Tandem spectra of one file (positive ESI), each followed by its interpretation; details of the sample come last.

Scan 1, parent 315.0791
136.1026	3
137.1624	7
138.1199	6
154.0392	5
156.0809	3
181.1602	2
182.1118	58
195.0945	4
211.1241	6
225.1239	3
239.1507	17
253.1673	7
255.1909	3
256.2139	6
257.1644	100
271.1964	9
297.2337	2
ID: Best ion formula, uncertain: C10H16N2NaO8+. This scan alone may not settle the call. Much of the strong signal is not assigned to this ion. RT = 280 s

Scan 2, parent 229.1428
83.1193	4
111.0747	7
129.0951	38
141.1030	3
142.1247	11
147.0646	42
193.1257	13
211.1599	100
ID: Best ion formula, uncertain: C12H21O4+. This scan alone may not settle the call. Much of the strong signal is not assigned to this ion. RT = 280 s

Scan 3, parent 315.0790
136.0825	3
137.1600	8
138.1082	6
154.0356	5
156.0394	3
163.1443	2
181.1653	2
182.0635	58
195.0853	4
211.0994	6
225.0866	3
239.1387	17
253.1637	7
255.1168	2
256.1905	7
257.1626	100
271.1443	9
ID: Best ion formula, uncertain: C10H16N2NaO8+. This scan alone may not settle the call. Much of the strong signal is not assigned to this ion. RT = 281 s

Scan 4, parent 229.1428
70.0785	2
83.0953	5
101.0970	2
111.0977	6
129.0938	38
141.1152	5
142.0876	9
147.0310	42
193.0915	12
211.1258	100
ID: Best ion formula, uncertain: C12H21O4+. This scan alone may not settle the call. Much of the strong signal is not assigned to this ion. RT = 281 s

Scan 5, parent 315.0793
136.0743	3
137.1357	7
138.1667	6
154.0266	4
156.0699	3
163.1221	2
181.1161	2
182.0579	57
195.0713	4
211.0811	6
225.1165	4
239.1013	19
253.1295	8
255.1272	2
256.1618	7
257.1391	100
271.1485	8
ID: Best ion formula, uncertain: C10H16N2NaO8+. This scan alone may not settle the call. Much of the strong signal is not assigned to this ion. RT = 282 s

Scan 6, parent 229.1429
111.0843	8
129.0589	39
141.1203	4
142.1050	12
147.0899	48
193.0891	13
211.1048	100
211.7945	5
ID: Best ion formula, uncertain: C12H21O4+. This scan alone may not settle the call. Much of the strong signal is not assigned to this ion. RT = 282 s

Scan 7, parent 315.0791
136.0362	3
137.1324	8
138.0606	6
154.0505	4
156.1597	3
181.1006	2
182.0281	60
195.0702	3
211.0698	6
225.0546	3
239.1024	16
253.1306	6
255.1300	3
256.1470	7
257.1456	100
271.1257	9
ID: Best ion formula, uncertain: C10H16N2NaO8+. This scan alone may not settle the call. Much of the strong signal is not assigned to this ion. RT = 283 s

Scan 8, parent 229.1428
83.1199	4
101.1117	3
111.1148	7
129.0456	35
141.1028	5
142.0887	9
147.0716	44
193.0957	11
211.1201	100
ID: Best ion formula, uncertain: C12H21O4+. This scan alone may not settle the call. Much of the strong signal is not assigned to this ion. RT = 283 s

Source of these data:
Source: Homo sapiens
MS platform: LTQ Orbitrap Velos (Thermo Scientific)
Preparation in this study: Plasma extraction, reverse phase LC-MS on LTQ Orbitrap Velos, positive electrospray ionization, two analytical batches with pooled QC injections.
Material: maternal plasma
Title: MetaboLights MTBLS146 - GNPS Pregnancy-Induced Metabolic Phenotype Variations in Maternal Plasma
